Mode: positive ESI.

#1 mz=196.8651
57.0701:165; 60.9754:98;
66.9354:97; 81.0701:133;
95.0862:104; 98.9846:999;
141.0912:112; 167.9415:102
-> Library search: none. Formula: undetermined. tR 0.7 min. Energy setting: 35.

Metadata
Sample origin: Vibrio cholerae
Instrument: Thermo Fusion Orbitrap
Study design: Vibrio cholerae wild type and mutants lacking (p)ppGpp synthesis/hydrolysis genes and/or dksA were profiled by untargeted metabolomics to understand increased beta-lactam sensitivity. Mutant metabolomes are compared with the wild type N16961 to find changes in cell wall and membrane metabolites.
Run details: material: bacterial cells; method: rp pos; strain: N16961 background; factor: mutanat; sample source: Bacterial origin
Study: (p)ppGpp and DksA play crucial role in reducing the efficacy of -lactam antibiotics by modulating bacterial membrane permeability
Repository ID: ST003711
